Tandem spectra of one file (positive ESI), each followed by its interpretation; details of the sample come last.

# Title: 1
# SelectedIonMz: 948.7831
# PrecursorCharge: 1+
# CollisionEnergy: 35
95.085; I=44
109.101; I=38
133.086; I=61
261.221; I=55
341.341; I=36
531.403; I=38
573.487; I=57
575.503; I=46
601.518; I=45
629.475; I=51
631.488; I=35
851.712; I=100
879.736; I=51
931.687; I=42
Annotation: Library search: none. No confident formula. By mass alone: 109.101 C8H13+, 95.085 C7H11+. RT 8.0 min.

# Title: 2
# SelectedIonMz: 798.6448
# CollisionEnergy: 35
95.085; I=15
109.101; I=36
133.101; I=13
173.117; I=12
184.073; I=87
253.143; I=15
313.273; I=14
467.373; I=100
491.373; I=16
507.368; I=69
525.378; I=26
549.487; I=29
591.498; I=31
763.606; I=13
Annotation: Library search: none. No confident formula. Precursor loses H2O + NH3 to 763.606. By mass alone: 173.117 C9H17O3+, 109.101 C8H13+, 95.085 C7H11+. RT 8.0 min.

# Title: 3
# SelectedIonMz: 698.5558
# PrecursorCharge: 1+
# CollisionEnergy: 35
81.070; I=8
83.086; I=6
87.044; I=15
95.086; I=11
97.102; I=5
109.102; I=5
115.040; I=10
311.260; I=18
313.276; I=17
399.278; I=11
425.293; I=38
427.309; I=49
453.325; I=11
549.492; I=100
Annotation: Tentative composition C40H76NO8+. RT 8.0 min.

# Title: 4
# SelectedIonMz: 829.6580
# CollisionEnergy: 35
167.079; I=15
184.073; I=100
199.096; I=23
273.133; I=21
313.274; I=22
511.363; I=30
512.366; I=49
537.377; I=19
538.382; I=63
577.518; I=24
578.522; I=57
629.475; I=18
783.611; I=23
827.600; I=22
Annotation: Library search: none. No confident formula. RT 8.0 min.

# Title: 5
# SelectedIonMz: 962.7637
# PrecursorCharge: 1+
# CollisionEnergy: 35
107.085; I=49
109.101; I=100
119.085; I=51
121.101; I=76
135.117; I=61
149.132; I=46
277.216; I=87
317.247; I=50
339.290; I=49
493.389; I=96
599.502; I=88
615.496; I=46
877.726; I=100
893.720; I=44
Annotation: Tentative composition C57H104NO10+. This ion alone may not settle the call. Estimated probability 0.59. RT 8.0 min.
Peaks:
- 107.085: C8H11+
- 109.101: C8H13+
- 119.085: C9H11+
- 121.101: C9H13+
- 135.117: C10H15+
- 149.132: C11H17+
- 277.216: C18H29O2+
- 317.247: C21H33O2+
- 339.290: C21H39O3+
- 493.389: C30H53O5+
- 599.502: C39H67O4+
- 615.496: C39H67O5+

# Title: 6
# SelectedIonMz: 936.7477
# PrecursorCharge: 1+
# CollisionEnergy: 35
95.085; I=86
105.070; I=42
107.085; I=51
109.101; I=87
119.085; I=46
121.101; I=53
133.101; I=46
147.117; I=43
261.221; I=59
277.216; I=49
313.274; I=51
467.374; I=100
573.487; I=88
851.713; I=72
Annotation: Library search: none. No confident formula. By mass alone: 147.117 C11H15+, 121.101 C9H13+, 119.085 C9H11+, 109.101 C8H13+, 107.085 C8H11+, 105.070 C8H9+, 95.085 C7H11+. RT 8.0 min.

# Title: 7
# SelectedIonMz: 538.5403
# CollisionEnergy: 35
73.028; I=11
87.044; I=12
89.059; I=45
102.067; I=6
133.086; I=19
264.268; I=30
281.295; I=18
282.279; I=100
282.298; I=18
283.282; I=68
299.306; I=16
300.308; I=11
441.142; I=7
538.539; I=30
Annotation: [M+H]+ of C34H68N2O2; a weak lead is N-[2-(hexadecanoylamino)ethyl]hexadecanamide, CCCCCCCCCCCCCCCC(=O)NCCNC(=O)CCCCCCCCCCCCCCC or something close to it. The selected precursor is its M+1 isotope peak. Estimated probability 0.62. The spectrum may be mixed. RT 8.0 min.

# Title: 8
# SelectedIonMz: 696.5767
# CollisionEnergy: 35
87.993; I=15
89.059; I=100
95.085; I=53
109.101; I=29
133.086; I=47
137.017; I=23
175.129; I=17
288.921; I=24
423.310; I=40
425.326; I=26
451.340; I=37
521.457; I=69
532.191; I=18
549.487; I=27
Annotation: Tentative composition C41H78NO7+. Estimated probability 0.78. RT 8.1 min.
Peaks:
- 95.085: C7H11+
- 109.101: C8H13+
- 423.310: C25H43O5+
- 425.326: C25H45O5+
- 451.340: C27H47O5+
- 521.457: C33H61O4+ (loss of C8H17NO3)
- 549.487: C35H65O4+ (loss of C6H13NO3)

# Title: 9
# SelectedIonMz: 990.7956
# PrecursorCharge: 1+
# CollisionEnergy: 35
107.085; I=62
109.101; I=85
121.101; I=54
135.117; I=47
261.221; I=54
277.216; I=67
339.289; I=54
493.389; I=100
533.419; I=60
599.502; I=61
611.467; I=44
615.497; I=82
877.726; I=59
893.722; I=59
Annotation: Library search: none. No confident formula. By mass alone: 135.117 C10H15+, 121.101 C9H13+, 109.101 C8H13+, 107.085 C8H11+. RT 8.1 min.

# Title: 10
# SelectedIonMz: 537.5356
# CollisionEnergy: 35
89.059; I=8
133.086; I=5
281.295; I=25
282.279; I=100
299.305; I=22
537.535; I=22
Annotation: [M+H]+ of C34H68N2O2; a weak lead is N-[2-(hexadecanoylamino)ethyl]hexadecanamide, CCCCCCCCCCCCCCCC(=O)NCCNC(=O)CCCCCCCCCCCCCCC or something close to it. Estimated probability 0.51. RT 8.1 min.
Peaks:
- 281.295: C18H37N2+
- 282.279: C18H36NO+
- 299.305: C18H39N2O+
- 537.535: C34H69N2O2+ (precursor)
Structure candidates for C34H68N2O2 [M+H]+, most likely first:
- 0.40 N-[2-(hexadecanoylamino)ethyl]hexadecanamide, CCCCCCCCCCCCCCCC(=O)NCCNC(=O)CCCCCCCCCCCCCCC
- 0.05 2-hexyl-N-[2-(2-hexyldecanoylamino)ethyl]decanamide, CCCCCCCCC(CCCCCC)C(=O)NCCNC(=O)C(CCCCCC)CCCCCCCC
- 0.55 not listed

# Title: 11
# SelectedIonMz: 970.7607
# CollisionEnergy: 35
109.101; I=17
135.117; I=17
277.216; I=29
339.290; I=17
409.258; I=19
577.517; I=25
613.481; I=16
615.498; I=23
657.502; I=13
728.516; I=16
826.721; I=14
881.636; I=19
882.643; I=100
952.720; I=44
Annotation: Tentative composition C59H105NO7P+. RT 8.1 min.

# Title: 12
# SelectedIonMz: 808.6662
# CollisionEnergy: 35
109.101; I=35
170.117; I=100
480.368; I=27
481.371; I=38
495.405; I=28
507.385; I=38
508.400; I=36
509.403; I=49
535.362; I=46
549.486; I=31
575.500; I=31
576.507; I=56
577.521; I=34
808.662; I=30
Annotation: Tentative composition C48H90NO8+. A better scan would help confirm this. Estimated probability 0.74. RT 8.1 min.
Peaks:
- 109.101: C8H13+
- 170.117: C9H16NO2+
- 480.368: C28H50NO5+
- 481.371: C25H53O8+
- 495.405: C30H55O5+
- 508.400: C30H54NO5+
- 509.403: C27H57O8+
- 549.486: C35H65O4+
- 575.500: C37H67O4+
- 808.662: C48H90NO8+ (precursor)

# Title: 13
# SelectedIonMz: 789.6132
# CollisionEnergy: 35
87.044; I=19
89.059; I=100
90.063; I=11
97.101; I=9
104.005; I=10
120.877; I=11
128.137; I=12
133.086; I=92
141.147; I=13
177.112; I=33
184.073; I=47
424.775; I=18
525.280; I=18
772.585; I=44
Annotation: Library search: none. No confident formula. Precursor loses NH3 to 772.585. By mass alone: 97.101 C7H13+, 89.059 C4H9O2+, 87.044 C4H7O2+. Commonly read as 89.059 (polyethylene glycol unit), though other structures fit. RT 8.1 min.

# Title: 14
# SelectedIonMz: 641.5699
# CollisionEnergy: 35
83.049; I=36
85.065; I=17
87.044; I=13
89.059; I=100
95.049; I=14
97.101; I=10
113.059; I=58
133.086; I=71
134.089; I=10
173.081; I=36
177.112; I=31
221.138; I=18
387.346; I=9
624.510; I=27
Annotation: Tentative composition C39H77O6+. Estimated probability 0.80. The spectrum may be mixed. RT 8.1 min.
Peaks:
- 83.049: C5H7O+
- 85.065: C5H9O+
- 87.044: C4H7O2+
- 95.049: C6H7O+
- 97.101: C7H13+
- 113.059: C6H9O2+
- 173.081: C8H13O4+
- 387.346: C23H47O4+

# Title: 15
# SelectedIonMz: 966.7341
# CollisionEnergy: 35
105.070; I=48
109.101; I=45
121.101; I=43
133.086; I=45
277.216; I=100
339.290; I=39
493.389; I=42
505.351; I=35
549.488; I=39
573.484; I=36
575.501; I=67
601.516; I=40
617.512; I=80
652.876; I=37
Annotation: Tentative composition C57H101NNaO9+. This ion alone may not settle the call. Estimated probability 0.78. RT 8.1 min.
Peaks:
- 105.070: C8H9+
- 109.101: C8H13+
- 121.101: C9H13+
- 277.216: C18H29O2+
- 339.290: C21H39O3+
- 493.389: C30H53O5+
- 549.488: C35H65O4+

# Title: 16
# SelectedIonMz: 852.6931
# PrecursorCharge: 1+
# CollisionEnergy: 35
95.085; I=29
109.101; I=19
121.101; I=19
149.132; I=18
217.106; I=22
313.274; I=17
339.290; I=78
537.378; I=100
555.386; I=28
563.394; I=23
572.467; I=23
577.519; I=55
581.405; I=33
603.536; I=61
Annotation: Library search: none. No confident formula. By mass alone: 149.132 C11H17+, 121.101 C9H13+, 109.101 C8H13+, 95.085 C7H11+. RT 8.1 min.

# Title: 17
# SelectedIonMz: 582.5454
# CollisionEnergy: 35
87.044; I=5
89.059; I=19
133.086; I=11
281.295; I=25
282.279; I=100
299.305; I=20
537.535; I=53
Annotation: Tentative composition C36H72NO4+. Estimated probability 0.50. The spectrum may be mixed. RT 8.1 min.
Peaks:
- 87.044: C4H7O2+
- 282.279: C18H36NO+

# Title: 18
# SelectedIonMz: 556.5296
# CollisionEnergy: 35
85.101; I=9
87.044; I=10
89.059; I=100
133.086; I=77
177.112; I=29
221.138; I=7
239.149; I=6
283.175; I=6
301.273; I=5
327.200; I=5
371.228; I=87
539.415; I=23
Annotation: Tentative composition C34H70NO4+. Estimated probability 0.66. The spectrum may be mixed. RT 8.1 min.
Peaks:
- 85.101: C6H13+
- 87.044: C4H7O2+
- 301.273: C18H37O3+

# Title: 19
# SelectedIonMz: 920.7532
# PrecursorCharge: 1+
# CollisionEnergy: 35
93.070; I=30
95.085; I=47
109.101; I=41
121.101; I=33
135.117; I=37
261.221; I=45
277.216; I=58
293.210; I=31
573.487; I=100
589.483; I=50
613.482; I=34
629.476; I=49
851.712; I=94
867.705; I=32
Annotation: Tentative composition C55H102NO9+. Estimated probability 0.71. RT 8.1 min.
Peaks:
- 93.070: C7H9+
- 95.085: C7H11+
- 109.101: C8H13+
- 121.101: C9H13+
- 135.117: C10H15+
- 261.221: C18H29O+
- 277.216: C18H29O2+
- 293.210: C18H29O3+
- 573.487: C37H65O4+
- 589.483: C37H65O5+
- 867.705: C55H95O7+ (loss of 2 H2O + NH3)

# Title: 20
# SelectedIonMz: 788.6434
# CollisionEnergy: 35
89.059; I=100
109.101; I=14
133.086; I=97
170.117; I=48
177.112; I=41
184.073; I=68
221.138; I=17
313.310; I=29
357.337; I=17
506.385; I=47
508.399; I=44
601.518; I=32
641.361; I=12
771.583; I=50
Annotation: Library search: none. No confident formula. By mass alone: 170.117 C9H16NO2+, 109.101 C8H13+, 89.059 C4H9O2+. Commonly read as 89.059 (polyethylene glycol unit), though other structures fit. RT 8.1 min.

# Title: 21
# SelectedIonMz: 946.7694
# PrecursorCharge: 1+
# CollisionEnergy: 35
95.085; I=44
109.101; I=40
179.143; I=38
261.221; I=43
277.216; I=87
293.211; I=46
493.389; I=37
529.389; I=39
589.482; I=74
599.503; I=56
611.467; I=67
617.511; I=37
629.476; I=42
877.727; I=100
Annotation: Tentative composition C57H104NO9+. Estimated probability 0.72. RT 8.1 min.
Peaks:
- 95.085: C7H11+
- 109.101: C8H13+
- 179.143: C12H19O+
- 261.221: C18H29O+
- 277.216: C18H29O2+
- 293.211: C18H29O3+
- 493.389: C30H53O5+
- 529.389: C33H53O5+
- 589.482: C37H65O5+
- 599.503: C39H67O4+
- 617.511: C39H69O5+
- 629.476: C39H65O6+

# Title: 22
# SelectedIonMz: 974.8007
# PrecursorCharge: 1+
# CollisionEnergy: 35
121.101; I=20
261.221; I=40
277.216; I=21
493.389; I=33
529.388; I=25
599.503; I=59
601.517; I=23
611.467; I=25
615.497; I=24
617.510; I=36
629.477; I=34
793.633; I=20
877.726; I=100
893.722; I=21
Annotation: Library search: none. No confident formula. By mass alone: 121.101 C9H13+. RT 8.1 min.

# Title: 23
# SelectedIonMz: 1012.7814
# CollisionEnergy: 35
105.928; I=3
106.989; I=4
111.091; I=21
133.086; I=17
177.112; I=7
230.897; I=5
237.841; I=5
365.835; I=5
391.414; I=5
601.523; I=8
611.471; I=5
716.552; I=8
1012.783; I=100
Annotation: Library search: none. No confident formula. By mass alone: 111.091 C6H11N2+. RT 8.1 min.

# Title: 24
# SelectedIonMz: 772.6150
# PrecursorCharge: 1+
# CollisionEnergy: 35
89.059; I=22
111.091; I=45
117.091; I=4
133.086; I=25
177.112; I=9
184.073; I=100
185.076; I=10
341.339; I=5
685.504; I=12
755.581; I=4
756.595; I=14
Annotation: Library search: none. No confident formula. By mass alone: 111.091 C6H11N2+, 89.059 C4H9O2+. Commonly read as 89.059 (polyethylene glycol unit), though other structures fit. RT 8.1 min.

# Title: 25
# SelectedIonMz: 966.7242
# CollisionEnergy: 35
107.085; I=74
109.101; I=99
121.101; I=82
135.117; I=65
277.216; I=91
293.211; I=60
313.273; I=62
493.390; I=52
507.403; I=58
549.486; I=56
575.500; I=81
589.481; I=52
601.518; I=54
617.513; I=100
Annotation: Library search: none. No confident formula. By mass alone: 135.117 C10H15+, 121.101 C9H13+, 109.101 C8H13+, 107.085 C8H11+. The spectrum may be mixed. RT 8.1 min.

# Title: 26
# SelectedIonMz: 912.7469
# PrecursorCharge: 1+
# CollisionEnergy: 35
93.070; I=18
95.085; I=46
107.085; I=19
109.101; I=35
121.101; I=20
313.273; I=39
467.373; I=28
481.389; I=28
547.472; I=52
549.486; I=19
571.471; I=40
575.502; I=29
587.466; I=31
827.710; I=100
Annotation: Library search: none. No confident formula. By mass alone: 121.101 C9H13+, 109.101 C8H13+, 107.085 C8H11+, 95.085 C7H11+, 93.070 C7H9+. RT 8.2 min.

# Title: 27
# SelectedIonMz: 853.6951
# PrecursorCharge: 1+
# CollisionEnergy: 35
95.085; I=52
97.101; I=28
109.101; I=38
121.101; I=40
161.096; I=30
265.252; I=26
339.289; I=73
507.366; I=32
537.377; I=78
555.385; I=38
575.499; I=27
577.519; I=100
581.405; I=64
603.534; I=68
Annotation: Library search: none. No confident formula. By mass alone: 121.101 C9H13+, 109.101 C8H13+, 97.101 C7H13+, 95.085 C7H11+. RT 8.2 min.

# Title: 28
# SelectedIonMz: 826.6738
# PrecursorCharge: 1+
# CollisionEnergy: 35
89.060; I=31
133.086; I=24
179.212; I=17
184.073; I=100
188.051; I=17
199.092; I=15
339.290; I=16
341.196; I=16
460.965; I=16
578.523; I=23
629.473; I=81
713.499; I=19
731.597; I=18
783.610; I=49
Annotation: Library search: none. No confident formula. By mass alone: 89.060 C4H9O2+. Commonly read as 89.060 (polyethylene glycol unit), though other structures fit. The spectrum may be mixed. RT 8.2 min.

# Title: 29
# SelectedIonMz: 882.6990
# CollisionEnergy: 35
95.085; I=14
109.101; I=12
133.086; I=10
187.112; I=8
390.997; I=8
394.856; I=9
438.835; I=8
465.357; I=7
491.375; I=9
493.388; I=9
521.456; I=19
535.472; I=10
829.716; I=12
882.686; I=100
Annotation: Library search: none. No confident formula. By mass alone: 109.101 C8H13+, 95.085 C7H11+. RT 8.2 min.

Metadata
Acquired on: Obitrap ID-X Tribrid
Study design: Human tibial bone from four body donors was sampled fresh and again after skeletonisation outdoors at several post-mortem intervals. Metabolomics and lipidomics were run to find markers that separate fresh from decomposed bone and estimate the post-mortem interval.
Run type: pooled QC
Method: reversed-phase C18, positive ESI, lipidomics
This injection: material: Bone
Project: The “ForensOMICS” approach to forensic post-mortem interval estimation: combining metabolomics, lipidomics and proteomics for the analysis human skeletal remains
